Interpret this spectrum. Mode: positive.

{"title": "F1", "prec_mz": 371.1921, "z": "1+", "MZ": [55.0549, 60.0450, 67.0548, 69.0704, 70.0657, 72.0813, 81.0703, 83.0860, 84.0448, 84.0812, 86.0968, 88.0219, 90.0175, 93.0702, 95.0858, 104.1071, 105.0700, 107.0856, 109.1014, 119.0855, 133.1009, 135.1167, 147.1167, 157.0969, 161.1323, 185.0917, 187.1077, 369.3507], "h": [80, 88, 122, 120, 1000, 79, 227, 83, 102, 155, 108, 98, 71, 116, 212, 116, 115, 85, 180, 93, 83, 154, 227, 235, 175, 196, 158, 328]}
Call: Fragments with one fitting formula: 161.1323 C12H17+, 147.1167 C11H15+, 135.1167 C10H15+, 133.1009 C10H13+, 119.0855 C9H11+, 109.1014 C8H13+, 107.0856 C8H11+, 105.0700 C8H9+, 104.1071 C5H14NO+, 95.0858 C7H11+, 93.0702 C7H9+, 86.0968 C5H12N+, 84.0812 C5H10N+, 84.0448 C4H6NO+, 83.0860 C6H11+, 81.0703 C6H9+, 72.0813 C4H10N+, 70.0657 C4H8N+, 69.0704 C5H9+, 67.0548 C5H7+, 60.0450 C2H6NO+, 55.0549 C4H7+. Possible markers: 84.0812 (lysine or pipecolate immonium), 70.0657 (proline immonium). RT = 0.7 min

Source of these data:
Sample origin: Mus musculus
Acquired on: Q Exactive Plus
This injection: health: acute Chagas disease; material: liver; time: 17 days after infection; strain: C3H/HeJ; treatment: infected, vehicle (water); method: C8 column, positive mode, Q Exactive Plus
Data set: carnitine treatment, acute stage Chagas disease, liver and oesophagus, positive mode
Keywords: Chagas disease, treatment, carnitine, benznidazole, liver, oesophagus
